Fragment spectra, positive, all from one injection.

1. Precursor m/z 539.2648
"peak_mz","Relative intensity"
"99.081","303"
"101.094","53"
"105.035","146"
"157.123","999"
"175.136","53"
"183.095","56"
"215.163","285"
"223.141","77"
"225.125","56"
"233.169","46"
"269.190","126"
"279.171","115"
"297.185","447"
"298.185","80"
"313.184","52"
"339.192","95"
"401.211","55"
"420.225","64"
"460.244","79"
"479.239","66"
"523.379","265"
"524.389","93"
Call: Precursor loses C12H20O10 to 215.163. Candidate ion formulas, none certain: C30H40N2O5P+ (89% of fragment height). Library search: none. Retention time: 184 s.

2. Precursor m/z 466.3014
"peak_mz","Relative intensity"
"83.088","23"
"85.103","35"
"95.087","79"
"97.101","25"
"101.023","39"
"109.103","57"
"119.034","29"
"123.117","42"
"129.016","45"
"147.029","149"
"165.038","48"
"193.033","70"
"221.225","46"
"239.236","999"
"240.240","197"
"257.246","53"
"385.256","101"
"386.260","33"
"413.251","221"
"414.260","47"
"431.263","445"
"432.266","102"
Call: Precursor loses H2O + NH3 to 431.263. Small ions: 109.103 C8H13+, 95.087 C7H11+. Candidate ion formulas, none certain: C22H44NO9+ (90% of fragment height). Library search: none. Retention time: 187 s.

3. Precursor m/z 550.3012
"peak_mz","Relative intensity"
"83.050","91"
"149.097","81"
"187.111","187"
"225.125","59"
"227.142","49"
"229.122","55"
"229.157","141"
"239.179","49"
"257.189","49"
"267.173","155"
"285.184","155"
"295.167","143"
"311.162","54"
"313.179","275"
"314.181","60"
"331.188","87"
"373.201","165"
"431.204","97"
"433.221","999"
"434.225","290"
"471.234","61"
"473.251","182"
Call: Tentatively CC=C(C)C(=O)OC1C(C)=CC23OC2(CC(C)C3OC(C)=O)C(=O)C(C)C(OC(C)=O)C2C(C1O)C2(C)C or a related isomer (C29H40O9, [M+NH4]+). Class: Prenol lipids. Retention time: 191 s.
Peaks: 83.050 C5H7O+; 149.097 C10H13O+; 187.111 C13H15O+; 225.125 C16H17O+; 227.142 C16H19O+; 229.122 C15H17O2+; 229.157 C16H21O+; 239.179 C18H23+; 257.189 C18H25O+; 267.173 C19H23O+; 285.184 C19H25O2+; 295.167 C20H23O2+; 311.162 C20H23O3+; 313.179 C20H25O3+; 331.188 C20H27O4+; 373.201 C22H29O5+; 431.204 C24H31O7+; 433.221 C24H33O7+; 471.234 C27H35O7+; 473.251 C27H37O7+

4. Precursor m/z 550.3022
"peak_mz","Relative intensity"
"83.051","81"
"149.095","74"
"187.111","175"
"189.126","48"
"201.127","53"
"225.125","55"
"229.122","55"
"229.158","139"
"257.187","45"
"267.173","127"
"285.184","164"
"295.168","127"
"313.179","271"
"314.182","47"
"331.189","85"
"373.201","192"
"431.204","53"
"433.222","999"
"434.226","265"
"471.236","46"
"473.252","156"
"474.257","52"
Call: Tentatively CC=C(C)C(=O)OC1C(C)=CC23OC2(CC(C)C3OC(C)=O)C(=O)C(C)C(OC(C)=O)C2C(C1O)C2(C)C or a related isomer (C29H40O9, [M+NH4]+). Class: Prenol lipids. Retention time: 192 s.
Peaks: 149.095 C10H13O+; 187.111 C13H15O+; 189.126 C13H17O+; 201.127 C14H17O+; 225.125 C16H17O+; 229.122 C15H17O2+; 229.158 C16H21O+; 257.187 C18H25O+; 267.173 C19H23O+; 285.184 C19H25O2+; 295.168 C20H23O2+; 313.179 C20H25O3+; 331.189 C20H27O4+; 373.201 C22H29O5+; 431.204 C24H31O7+; 433.222 C24H33O7+; 471.236 C27H35O7+; 473.252 C27H37O7+

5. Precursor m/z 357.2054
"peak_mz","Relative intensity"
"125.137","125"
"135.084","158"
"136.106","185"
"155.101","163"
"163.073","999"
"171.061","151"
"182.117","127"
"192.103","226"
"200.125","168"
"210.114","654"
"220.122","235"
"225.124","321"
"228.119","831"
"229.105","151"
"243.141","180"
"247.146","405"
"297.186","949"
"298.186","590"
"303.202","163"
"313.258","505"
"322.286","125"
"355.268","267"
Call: Precursor loses C2H4O2 to 297.186. No formula scored well. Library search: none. Retention time: 194 s.

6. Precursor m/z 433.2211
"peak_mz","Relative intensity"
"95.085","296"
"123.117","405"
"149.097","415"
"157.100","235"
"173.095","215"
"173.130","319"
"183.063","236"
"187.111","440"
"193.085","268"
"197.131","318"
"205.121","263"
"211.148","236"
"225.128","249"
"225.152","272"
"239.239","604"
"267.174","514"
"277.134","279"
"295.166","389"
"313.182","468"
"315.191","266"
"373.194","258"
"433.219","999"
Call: Tentative composition C24H33O7+. This scan alone may not settle the call. Retention time: 194 s.
Peaks: 95.085 C7H11+; 123.117 C9H15+; 149.097 C10H13O+; 157.100 C12H13+; 173.095 C12H13O+; 183.063 C9H11O4+; 187.111 C13H15O+; 193.085 C11H13O3+; 197.131 C15H17+; 205.121 C13H17O2+; 211.148 C16H19+; 225.128 C16H17O+; 267.174 C19H23O+; 295.166 C20H23O2+; 313.182 C20H25O3+; 315.191 C20H27O3+

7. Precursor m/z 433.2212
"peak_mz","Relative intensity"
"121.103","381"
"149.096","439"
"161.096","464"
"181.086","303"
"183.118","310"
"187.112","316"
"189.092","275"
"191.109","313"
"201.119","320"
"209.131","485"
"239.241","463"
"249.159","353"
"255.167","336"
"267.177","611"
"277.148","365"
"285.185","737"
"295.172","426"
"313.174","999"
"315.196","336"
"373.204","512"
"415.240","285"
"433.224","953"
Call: Tentative composition C24H33O7+. Retention time: 196 s.
Peaks: 149.096 C10H13O+; 161.096 C11H13O+; 181.086 C10H13O3+; 183.118 C14H15+; 187.112 C13H15O+; 189.092 C12H13O2+; 209.131 C16H17+; 285.185 C19H25O2+; 315.196 C20H27O3+; 373.204 C22H29O5+; 433.224 C24H33O7+ precursor

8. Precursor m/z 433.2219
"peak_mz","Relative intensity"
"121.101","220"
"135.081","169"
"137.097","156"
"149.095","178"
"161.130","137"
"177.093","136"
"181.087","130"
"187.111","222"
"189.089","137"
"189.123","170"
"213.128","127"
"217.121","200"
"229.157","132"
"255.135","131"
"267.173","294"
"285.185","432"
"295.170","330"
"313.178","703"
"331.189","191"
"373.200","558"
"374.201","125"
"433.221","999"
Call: Ion C24H33O7+, likely [M+H]+ of C24H32O7; structure open. Retention time: 203 s.
Peaks: 121.101 C9H13+; 135.081 C9H11O+; 137.097 C9H13O+; 149.095 C10H13O+; 181.087 C10H13O3+; 187.111 C13H15O+; 189.089 C12H13O2+; 213.128 C15H17O+; 217.121 C14H17O2+; 229.157 C16H21O+; 255.135 C17H19O2+; 267.173 C19H23O+; 285.185 C19H25O2+; 295.170 C20H23O2+; 313.178 C20H25O3+; 331.189 C20H27O4+; 373.200 C22H29O5+; 433.221 C24H33O7+ precursor

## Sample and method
Sample origin: Euphorbia segetalis
Acquired on: Maxis II q-TOF
Preparation in this study: Plant extracts analysed on a Maxis II q-TOF with MS2 acquisition; solvent blanks and pooled QC injections interspersed.
Material: stem
Dataset: Various plant parts
Repository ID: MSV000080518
